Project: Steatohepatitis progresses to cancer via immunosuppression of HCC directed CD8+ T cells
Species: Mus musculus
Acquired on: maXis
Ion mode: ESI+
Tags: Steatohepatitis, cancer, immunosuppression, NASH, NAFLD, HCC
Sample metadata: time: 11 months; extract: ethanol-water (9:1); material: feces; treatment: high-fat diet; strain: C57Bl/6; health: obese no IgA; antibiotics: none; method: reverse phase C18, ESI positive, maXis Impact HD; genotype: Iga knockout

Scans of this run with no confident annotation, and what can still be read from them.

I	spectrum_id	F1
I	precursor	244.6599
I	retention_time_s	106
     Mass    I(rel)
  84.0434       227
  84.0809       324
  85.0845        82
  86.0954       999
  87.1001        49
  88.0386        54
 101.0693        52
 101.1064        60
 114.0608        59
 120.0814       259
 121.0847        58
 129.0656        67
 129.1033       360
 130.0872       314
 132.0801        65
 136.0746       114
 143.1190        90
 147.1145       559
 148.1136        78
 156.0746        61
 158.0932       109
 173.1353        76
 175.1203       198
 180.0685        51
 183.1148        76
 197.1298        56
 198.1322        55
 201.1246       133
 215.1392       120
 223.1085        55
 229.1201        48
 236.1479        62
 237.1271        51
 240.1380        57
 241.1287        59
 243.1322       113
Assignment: Unassigned.

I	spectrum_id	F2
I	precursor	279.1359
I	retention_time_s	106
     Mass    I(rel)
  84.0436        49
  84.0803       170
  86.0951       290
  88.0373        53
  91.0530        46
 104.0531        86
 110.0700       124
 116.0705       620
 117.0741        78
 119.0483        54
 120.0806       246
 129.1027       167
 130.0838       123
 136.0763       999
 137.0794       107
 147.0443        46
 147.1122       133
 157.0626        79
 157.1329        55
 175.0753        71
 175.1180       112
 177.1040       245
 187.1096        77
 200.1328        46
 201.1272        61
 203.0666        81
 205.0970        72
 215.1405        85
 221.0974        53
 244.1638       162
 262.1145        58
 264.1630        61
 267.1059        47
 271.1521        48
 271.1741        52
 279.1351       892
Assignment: [M+H]+ of C14H18N2O4; a weak lead is tyrosyl-proline, NC(Cc1ccc(O)cc1)C(=O)N1CCCC1C(=O)O or something close to it. Class: Carboxylic acids and derivatives. Estimated probability 0.65.
Possible structures for C14H18N2O4 [M+H]+ (probability): 65% tyrosyl-proline, NC(Cc1ccc(O)cc1)C(=O)N1CCCC1C(=O)O | 35% something else
Peaks: m/z 84.0436 C4H6NO+ | m/z 84.0803 C5H10N+ | m/z 86.0951 C5H12N+ | m/z 91.0530 C7H7+ | m/z 116.0705 C5H10NO2+ | m/z 119.0483 C8H7O+ | m/z 120.0806 C8H10N+ | m/z 129.1027 C6H13N2O+ | m/z 136.0763 C8H10NO+ | m/z 147.0443 C9H7O2+ | m/z 147.1122 C6H15N2O2+ | m/z 175.0753 C11H11O2+ | m/z 177.1040 C10H13N2O+ | m/z 187.1096 C8H15N2O3+ | m/z 205.0970 C11H13N2O2+ | m/z 279.1351 precursor

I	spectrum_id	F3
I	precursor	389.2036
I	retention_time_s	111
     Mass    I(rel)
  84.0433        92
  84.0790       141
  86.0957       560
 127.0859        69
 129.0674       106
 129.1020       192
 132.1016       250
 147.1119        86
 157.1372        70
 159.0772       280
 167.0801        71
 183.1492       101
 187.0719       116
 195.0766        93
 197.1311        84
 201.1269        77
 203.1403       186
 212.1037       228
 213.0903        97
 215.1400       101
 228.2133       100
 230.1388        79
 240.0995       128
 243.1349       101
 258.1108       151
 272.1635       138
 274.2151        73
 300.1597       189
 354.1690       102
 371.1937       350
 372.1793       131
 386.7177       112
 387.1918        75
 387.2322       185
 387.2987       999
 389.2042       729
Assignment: Likely formula C16H28N4O7 ([M+H]+, ion C16H29N4O7+). Estimated probability 0.73.
Peaks: m/z 86.0957 C5H12N+ | m/z 127.0859 C6H11N2O+ | m/z 129.0674 C5H9N2O2+ | m/z 129.1020 C6H13N2O+ | m/z 132.1016 C6H14NO2+ | m/z 147.1119 C6H15N2O2+ | m/z 159.0772 C6H11N2O3+ | m/z 167.0801 C8H11N2O2+ | m/z 183.1492 C10H19N2O+ | m/z 187.0719 C7H11N2O4+ | m/z 195.0766 C9H11N2O3+ | m/z 201.1269 C14H17O+ | m/z 203.1403 C9H19N2O3+ | m/z 212.1037 C9H14N3O3+ | m/z 213.0903 C14H13O2+ | m/z 215.1400 C10H19N2O3+ | m/z 230.1388 C11H20NO4+ | m/z 243.1349 C11H19N2O4+ | m/z 274.2151 C13H28N3O3+ | m/z 354.1690 C16H24N3O6+ | m/z 371.1937 C16H27N4O6+ | m/z 372.1793 C16H26N3O7+ | m/z 389.2042 precursor

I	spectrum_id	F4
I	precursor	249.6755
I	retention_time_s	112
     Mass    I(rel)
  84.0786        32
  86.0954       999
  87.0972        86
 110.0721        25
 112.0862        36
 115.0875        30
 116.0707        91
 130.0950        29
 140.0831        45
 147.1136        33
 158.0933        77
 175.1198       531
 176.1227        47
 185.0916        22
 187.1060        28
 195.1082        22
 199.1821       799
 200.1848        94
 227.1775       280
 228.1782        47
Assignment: Unknown.

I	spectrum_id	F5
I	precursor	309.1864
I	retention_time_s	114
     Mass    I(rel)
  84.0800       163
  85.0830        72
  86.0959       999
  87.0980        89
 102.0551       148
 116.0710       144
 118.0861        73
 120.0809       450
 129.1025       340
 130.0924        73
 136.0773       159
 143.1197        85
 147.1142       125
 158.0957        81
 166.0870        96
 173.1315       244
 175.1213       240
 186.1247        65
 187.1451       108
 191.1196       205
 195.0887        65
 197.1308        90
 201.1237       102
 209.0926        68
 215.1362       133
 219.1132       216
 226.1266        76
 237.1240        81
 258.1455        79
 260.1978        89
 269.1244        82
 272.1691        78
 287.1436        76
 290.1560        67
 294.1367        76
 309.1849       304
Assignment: Fragments with one fitting formula: 120.0809 C8H10N+, 118.0861 C5H12NO2+, 116.0710 C5H10NO2+, 102.0551 C4H8NO2+, 86.0959 C5H12N+, 84.0800 C5H10N+.

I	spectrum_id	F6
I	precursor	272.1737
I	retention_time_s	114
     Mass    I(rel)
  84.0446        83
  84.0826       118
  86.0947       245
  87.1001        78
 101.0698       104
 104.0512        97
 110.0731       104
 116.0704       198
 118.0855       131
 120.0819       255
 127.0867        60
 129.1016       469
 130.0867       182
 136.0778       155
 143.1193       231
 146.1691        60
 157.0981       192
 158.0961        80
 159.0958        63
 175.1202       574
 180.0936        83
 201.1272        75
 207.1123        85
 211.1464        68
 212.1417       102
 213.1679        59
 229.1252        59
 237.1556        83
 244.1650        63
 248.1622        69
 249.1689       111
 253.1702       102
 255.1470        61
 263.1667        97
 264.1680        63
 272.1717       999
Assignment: Best ion formula, uncertain: C11H22N5O3+. Class: Carboxylic acids and derivatives. Estimated probability 0.53.
Peaks: m/z 84.0446 C4H6NO+ | m/z 116.0704 C5H10NO2+ | m/z 118.0855 C5H12NO2+ | m/z 120.0819 C8H10N+ | m/z 127.0867 C6H11N2O+ | m/z 129.1016 C6H13N2O+ | m/z 130.0867 C6H12NO2+ | m/z 143.1193 C7H15N2O+ | m/z 157.0981 C7H13N2O2+ | m/z 255.1470 C11H19N4O3+ | m/z 272.1717 precursor

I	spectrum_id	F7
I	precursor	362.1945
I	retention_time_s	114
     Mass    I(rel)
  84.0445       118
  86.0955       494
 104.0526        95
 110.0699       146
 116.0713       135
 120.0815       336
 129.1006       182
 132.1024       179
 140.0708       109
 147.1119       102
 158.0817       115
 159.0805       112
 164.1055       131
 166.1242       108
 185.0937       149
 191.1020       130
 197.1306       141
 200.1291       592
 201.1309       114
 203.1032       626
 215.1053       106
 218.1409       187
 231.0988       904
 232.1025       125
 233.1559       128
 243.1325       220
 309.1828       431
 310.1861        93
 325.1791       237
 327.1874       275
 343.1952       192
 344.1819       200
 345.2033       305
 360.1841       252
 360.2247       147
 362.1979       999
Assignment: Precursor loses H2O to 344.1819. Fragments with one fitting formula: 166.1242 C10H16NO+, 147.1119 C6H15N2O2+, 120.0815 C8H10N+, 116.0713 C5H10NO2+, 86.0955 C5H12N+, 84.0445 C4H6NO+.

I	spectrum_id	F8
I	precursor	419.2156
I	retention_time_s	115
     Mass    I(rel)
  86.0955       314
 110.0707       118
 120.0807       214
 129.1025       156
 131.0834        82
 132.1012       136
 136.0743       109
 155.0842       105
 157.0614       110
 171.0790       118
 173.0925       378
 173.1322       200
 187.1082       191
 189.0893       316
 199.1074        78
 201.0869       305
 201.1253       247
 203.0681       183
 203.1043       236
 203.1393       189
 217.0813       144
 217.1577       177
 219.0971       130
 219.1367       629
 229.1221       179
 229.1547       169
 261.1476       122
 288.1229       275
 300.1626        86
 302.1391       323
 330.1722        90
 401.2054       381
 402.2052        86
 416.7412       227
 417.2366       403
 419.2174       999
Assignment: Likely formula C17H30N4O8 ([M+H]+, ion C17H31N4O8+). Estimated probability 0.79.
Peaks: m/z 86.0955 C5H12N+ | m/z 110.0707 C5H8N3+ | m/z 120.0807 C8H10N+ | m/z 129.1025 C6H13N2O+ | m/z 132.1012 C6H14NO2+ | m/z 155.0842 C12H11+ | m/z 157.0614 C6H9N2O3+ | m/z 173.0925 C7H13N2O3+ | m/z 173.1322 C13H17+ | m/z 187.1082 C8H15N2O3+ | m/z 199.1074 C9H15N2O3+ | m/z 201.0869 C8H13N2O4+ | m/z 201.1253 C9H17N2O3+ | m/z 203.0681 C7H11N2O5+ | m/z 203.1043 C8H15N2O4+ | m/z 203.1393 C9H19N2O3+ | m/z 217.0813 C8H13N2O5+ | m/z 217.1577 C15H21O+ | m/z 219.0971 C8H15N2O5+ | m/z 229.1221 C15H17O2+ | m/z 229.1547 C11H21N2O3+ | m/z 288.1229 C16H18NO4+ | m/z 300.1626 C11H26NO8+ | m/z 401.2054 C17H29N4O7+ | m/z 419.2174 precursor

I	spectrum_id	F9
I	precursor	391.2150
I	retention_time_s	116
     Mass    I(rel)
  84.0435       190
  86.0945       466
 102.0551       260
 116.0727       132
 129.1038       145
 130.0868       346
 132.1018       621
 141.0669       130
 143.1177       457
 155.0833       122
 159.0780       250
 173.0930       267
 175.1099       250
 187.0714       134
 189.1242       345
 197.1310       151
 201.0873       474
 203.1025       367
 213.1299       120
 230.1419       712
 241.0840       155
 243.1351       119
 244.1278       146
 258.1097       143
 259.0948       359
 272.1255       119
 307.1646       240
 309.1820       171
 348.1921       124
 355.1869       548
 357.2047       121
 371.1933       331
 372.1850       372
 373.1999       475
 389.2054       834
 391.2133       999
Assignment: Fragments with one fitting formula: 129.1038 C6H13N2O+, 102.0551 C4H8NO2+.

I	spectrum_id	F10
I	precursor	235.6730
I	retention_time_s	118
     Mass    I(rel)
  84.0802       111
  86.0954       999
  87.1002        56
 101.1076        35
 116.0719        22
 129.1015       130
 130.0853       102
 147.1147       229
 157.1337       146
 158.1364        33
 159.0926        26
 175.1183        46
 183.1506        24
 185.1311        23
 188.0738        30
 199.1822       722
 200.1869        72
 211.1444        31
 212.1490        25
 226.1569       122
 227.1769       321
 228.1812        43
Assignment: Not annotated.

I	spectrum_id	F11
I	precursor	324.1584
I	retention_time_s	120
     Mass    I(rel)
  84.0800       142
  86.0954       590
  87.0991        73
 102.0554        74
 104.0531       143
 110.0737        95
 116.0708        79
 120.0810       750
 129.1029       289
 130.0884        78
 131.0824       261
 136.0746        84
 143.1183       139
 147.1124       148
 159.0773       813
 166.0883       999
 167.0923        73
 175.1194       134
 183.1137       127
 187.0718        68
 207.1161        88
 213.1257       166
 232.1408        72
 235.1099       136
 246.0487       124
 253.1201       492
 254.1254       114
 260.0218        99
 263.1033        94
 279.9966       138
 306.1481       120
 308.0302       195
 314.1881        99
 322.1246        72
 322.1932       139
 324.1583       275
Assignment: Ion formula C15H22N3O5+; adduct and structure open. Estimated probability 1.00.
Peaks: m/z 84.0800 C5H10N+ | m/z 86.0954 C5H12N+ | m/z 102.0554 C4H8NO2+ | m/z 116.0708 C5H10NO2+ | m/z 120.0810 C8H10N+ | m/z 129.1029 C6H13N2O+ | m/z 131.0824 C5H11N2O2+ | m/z 136.0746 C8H10NO+ | m/z 143.1183 C7H15N2O+ | m/z 147.1124 C6H15N2O2+ | m/z 159.0773 C6H11N2O3+ | m/z 183.1137 C9H15N2O2+ | m/z 187.0718 C7H11N2O4+ | m/z 253.1201 C12H17N2O4+ | m/z 263.1033 C13H15N2O4+ | m/z 324.1583 precursor

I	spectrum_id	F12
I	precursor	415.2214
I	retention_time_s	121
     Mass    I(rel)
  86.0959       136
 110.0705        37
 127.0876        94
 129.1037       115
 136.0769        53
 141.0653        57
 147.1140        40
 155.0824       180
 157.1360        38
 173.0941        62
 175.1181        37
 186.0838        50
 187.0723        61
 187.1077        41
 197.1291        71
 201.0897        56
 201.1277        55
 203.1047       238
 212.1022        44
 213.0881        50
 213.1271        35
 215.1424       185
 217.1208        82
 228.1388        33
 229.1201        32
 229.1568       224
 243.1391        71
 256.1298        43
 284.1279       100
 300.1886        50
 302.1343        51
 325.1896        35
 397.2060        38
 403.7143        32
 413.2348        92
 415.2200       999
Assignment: Likely formula C18H30N4O7 ([M+H]+, ion C18H31N4O7+). This scan alone may not settle the call. Estimated probability 0.82.
Peaks: m/z 86.0959 C5H12N+ | m/z 110.0705 C5H8N3+ | m/z 127.0876 C6H11N2O+ | m/z 129.1037 C6H13N2O+ | m/z 136.0769 C8H10NO+ | m/z 141.0653 C6H9N2O2+ | m/z 147.1140 C6H15N2O2+ | m/z 155.0824 C7H11N2O2+ | m/z 175.1181 C6H15N4O2+ | m/z 187.0723 C7H11N2O4+ | m/z 187.1077 C8H15N2O3+ | m/z 197.1291 C10H17N2O2+ | m/z 201.1277 C14H17O+ | m/z 212.1022 C9H14N3O3+ | m/z 213.0881 C9H13N2O4+ | m/z 213.1271 C15H17O+ | m/z 215.1424 C15H19O+ | m/z 228.1388 C15H18NO+ | m/z 229.1201 C10H17N2O4+ | m/z 243.1391 C16H19O2+ | m/z 256.1298 C11H18N3O4+ | m/z 284.1279 C17H18NO3+ | m/z 302.1343 C12H20N3O6+ | m/z 325.1896 C15H25N4O4+ | m/z 397.2060 C18H29N4O6+ | m/z 415.2200 precursor

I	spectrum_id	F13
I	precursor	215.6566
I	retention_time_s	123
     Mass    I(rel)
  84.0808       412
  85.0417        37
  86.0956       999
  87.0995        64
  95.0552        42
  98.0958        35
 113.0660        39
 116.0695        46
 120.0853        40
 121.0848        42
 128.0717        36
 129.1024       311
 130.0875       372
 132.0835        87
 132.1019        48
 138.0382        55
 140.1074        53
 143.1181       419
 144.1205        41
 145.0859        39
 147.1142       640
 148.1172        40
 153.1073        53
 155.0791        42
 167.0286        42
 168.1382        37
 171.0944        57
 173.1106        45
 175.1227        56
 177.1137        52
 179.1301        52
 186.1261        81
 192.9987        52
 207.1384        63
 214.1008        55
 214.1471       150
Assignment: Unknown.

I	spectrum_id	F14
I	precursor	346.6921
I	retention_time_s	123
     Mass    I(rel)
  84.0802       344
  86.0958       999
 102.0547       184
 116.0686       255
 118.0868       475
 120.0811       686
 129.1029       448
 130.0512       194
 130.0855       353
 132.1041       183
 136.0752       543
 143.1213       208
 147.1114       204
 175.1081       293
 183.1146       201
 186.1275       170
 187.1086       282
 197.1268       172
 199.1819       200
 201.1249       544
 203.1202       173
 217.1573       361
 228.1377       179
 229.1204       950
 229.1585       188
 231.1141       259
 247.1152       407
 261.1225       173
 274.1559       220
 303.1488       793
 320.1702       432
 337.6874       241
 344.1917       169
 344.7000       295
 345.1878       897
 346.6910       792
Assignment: Fragments with one fitting formula: 120.0811 C8H10N+, 118.0868 C5H12NO2+, 102.0547 C4H8NO2+, 86.0958 C5H12N+, 84.0802 C5H10N+.

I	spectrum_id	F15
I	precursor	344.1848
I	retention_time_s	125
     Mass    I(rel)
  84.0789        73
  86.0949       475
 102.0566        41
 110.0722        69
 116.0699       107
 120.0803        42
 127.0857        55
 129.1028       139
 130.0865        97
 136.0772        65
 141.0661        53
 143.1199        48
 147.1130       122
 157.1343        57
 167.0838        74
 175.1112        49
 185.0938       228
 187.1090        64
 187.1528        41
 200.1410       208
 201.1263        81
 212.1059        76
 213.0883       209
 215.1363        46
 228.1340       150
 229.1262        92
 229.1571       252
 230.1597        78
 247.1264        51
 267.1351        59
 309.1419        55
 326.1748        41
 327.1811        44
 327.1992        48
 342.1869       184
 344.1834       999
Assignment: Best ion formula, uncertain: C15H26N3O6+. This scan alone may not settle the call. Estimated probability 0.70.
Peaks: m/z 86.0949 C5H12N+ | m/z 110.0722 C5H8N3+ | m/z 116.0699 C5H10NO2+ | m/z 120.0803 C8H10N+ | m/z 127.0857 C6H11N2O+ | m/z 129.1028 C6H13N2O+ | m/z 130.0865 C6H12NO2+ | m/z 136.0772 C8H10NO+ | m/z 141.0661 C6H9N2O2+ | m/z 147.1130 C6H15N2O2+ | m/z 157.1343 C8H17N2O+ | m/z 175.1112 C12H15O+ | m/z 185.0938 C8H13N2O3+ | m/z 187.1090 C8H15N2O3+ | m/z 212.1059 C14H14NO+ | m/z 213.0883 C9H13N2O4+ | m/z 228.1340 C10H18N3O3+ | m/z 267.1351 C13H19N2O4+ | m/z 309.1419 C15H21N2O5+ | m/z 344.1834 precursor

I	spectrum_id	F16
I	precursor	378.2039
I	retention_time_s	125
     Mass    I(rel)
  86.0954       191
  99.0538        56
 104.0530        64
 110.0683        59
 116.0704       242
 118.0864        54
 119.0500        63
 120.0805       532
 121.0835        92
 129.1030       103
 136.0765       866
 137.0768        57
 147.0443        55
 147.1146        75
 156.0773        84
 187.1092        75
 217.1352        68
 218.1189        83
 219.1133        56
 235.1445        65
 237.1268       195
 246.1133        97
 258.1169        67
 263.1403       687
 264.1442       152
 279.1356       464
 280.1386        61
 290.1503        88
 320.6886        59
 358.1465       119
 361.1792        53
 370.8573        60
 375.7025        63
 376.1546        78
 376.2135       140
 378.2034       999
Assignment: [M+H]+ of C19H27N3O5; a weak lead is Tyr-Val-Pro, CC(C)C(NC(=O)C(N)Cc1ccc(O)cc1)C(=O)N1CCCC1C(=O)O or something close to it. Class: Carboxylic acids and derivatives. Estimated probability 0.51.
Possible structures for C19H27N3O5 [M+H]+ (probability): 11% Tyr-Val-Pro, CC(C)C(NC(=O)C(N)Cc1ccc(O)cc1)C(=O)N1CCCC1C(=O)O | 8% Val-Tyr-Pro, CC(C)C(N)C(=O)NC(Cc1ccc(O)cc1)C(=O)N1CCCC1C(=O)O | 81% something else
Peaks: m/z 86.0954 C5H12N+ | m/z 99.0538 C4H7N2O+ | m/z 116.0704 C5H10NO2+ | m/z 118.0864 C5H12NO2+ | m/z 119.0500 C8H7O+ | m/z 120.0805 C8H10N+ | m/z 129.1030 C6H13N2O+ | m/z 136.0765 C8H10NO+ | m/z 147.0443 C9H7O2+ | m/z 156.0773 C6H10N3O2+ | m/z 187.1092 C8H15N2O3+ | m/z 217.1352 C13H17N2O+ | m/z 218.1189 C13H16NO2+ | m/z 219.1133 C12H15N2O2+ | m/z 235.1445 C13H19N2O2+ | m/z 237.1268 C17H17O+ | m/z 246.1133 C14H16NO3+ | m/z 263.1403 C14H19N2O3+ | m/z 279.1356 C14H19N2O4+ | m/z 290.1503 C15H20N3O3+ | m/z 361.1792 C19H25N2O5+ | m/z 378.2034 precursor
